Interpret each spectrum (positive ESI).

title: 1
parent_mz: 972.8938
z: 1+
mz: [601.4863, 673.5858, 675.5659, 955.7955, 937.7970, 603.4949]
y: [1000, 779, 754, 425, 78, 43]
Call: Best ion formula, uncertain: C62H118NO6+. Much of the strong signal is not assigned to this ion. It comes off at 1773 s.

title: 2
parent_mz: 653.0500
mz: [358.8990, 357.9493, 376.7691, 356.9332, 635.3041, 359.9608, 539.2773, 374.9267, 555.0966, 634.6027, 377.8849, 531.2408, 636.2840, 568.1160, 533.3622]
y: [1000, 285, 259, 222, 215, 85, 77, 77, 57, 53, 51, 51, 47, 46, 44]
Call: Likely inorganic or metal-containing ion. It comes off at 301 s.

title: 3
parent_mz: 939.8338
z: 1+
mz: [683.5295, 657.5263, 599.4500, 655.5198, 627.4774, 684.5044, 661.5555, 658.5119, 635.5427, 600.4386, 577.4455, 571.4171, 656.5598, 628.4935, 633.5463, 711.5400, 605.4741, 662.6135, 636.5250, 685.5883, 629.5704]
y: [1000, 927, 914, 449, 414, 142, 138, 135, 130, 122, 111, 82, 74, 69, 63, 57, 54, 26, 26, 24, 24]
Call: Best ion formula, uncertain: C61H111O6+. This scan alone may not settle the call. Much of the strong signal is not assigned to this ion. It comes off at 1792 s.

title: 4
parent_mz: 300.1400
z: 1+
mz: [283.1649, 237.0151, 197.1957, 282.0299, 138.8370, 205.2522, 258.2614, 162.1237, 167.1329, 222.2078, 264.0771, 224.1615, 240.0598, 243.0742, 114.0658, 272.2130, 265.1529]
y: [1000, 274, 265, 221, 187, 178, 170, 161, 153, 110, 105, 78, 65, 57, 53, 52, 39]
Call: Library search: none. Formula: undetermined. By mass alone: 162.1237 C6H16N3O2+. It comes off at 1766 s.

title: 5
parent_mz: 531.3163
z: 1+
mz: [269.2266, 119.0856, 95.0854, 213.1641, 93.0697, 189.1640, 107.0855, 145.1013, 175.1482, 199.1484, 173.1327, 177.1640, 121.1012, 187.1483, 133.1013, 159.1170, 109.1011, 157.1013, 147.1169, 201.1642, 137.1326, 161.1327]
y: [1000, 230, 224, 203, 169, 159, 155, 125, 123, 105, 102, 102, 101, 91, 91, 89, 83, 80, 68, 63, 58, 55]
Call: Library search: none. Candidate ion formulas, none certain: C27H47O10+ 0.74. Top candidate: [M+H]+ of C27H46O10. Assuming C27H47O10+: fragment formulas: 269.2266 C20H29+, 213.1641 C16H21+, 201.1642 C15H21+, 199.1484 C15H19+, 189.1640 C14H21+, 187.1483 C14H19+, 177.1640 C13H21+, 175.1482 C13H19+, 173.1327 C13H17+, 161.1327 C12H17+, 159.1170 C12H15+, 157.1013 C12H13+, 147.1169 C11H15+, 145.1013 C11H13+, 137.1326 C10H17+, 133.1013 C10H13+, 121.1012 C9H13+, 119.0856 C9H11+, 109.1011 C8H13+, 107.0855 C8H11+, 95.0854 C7H11+, 93.0697 C7H9+. It comes off at 518 s.

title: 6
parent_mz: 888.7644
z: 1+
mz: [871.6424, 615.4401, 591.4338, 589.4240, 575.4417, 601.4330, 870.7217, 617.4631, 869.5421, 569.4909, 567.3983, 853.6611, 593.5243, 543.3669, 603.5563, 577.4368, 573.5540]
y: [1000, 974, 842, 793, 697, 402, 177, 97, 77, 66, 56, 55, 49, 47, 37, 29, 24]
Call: The ion is C55H102NO7+. This scan alone may not settle the call. Much of the strong signal is not assigned to this ion. It comes off at 1517 s.

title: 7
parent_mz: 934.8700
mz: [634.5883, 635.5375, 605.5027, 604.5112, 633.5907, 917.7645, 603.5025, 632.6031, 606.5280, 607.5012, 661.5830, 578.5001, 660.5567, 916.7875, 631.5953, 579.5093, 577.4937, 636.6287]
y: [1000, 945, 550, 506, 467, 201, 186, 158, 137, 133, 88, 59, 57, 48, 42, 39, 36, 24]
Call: The ion is C59H114NO6+. The selected precursor is its M+2 isotope peak. It comes off at 1748 s.

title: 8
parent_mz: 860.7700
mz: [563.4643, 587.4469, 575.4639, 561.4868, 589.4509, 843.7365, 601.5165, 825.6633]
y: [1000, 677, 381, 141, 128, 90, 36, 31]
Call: Best ion formula, uncertain: C54H102NO6+. It comes off at 1672 s.

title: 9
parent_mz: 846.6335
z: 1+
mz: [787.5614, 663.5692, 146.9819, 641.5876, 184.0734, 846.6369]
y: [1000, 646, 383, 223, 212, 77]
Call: Best ion formula, uncertain: C48H90NNaO7P+. Another ion of the same compound would help confirm this. It comes off at 1377 s.
Fragment ions: 146.9819: C2H5NaO4P+; 641.5876: C43H77O3+; 787.5614: C45H81NaO7P+; 846.6369: precursor

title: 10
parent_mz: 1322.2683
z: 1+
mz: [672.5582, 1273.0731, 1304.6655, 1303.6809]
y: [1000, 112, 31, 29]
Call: Best ion formula, uncertain: C84H166N2NaO6+. Another ion of the same compound would help confirm this. Much of the strong signal is not assigned to this ion. It comes off at 1518 s.

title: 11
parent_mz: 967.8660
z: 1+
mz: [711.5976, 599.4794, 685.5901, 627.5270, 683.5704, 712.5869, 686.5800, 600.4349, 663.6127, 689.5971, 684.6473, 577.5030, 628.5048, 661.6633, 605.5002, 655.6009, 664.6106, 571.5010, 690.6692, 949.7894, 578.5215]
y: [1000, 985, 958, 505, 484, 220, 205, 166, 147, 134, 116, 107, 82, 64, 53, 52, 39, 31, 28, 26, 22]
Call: The ion is C61H116NaO6+. Another ion of the same compound would help confirm this. Much of the strong signal is not assigned to this ion. It comes off at 1842 s.

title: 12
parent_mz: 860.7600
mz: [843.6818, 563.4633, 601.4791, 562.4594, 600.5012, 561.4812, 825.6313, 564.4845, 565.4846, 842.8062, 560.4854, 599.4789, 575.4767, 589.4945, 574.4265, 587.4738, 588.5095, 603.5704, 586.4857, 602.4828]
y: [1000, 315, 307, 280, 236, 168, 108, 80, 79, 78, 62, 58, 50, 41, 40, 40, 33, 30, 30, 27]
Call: Best ion formula, uncertain: C54H100NO6+. The selected precursor is its M+2 isotope peak. It comes off at 1618 s.

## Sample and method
Source: Homo sapiens
MS platform: LTQ Velos ETD
Material: blood plasma
Clinical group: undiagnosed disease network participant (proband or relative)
Method: LC-MS/MS lipidomics, positive mode
Data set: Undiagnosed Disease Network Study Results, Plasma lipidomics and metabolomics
